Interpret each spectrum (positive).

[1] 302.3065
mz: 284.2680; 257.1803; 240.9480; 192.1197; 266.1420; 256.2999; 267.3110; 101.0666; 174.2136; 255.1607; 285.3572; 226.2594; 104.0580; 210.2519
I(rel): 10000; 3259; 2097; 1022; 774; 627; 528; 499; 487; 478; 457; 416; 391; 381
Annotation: Tentative composition C18H40NO2+. Some main peaks are unassigned, so the spectrum may be mixed. RT 4.1 min.

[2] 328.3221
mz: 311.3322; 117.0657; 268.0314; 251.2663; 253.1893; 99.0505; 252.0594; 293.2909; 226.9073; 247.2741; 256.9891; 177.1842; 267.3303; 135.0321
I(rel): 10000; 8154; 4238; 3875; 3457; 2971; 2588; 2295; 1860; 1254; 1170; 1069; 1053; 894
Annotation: Tentative composition C20H42NO2+. Some main peaks are unassigned, so the spectrum may be mixed. RT 4.7 min.

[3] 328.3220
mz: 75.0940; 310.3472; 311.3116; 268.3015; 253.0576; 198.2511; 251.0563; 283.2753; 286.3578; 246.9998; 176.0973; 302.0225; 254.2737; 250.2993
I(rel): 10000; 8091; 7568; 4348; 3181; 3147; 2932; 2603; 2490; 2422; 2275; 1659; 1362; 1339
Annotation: Precursor loses C2H4O2 to 268.3015. Tentative composition C20H42NO2+. Some main peaks are unassigned, so the spectrum may be mixed. RT 5.3 min.

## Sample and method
Source: Homo sapiens
Mass spectrometer: LTQ Orbitrap Velos
Preparation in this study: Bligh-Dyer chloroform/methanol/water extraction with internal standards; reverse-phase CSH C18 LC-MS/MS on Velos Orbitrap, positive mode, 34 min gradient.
Run details: time: 48 h; strain: HEK293T; material: cells; treatment: viral protein orf6 plasmid
Study: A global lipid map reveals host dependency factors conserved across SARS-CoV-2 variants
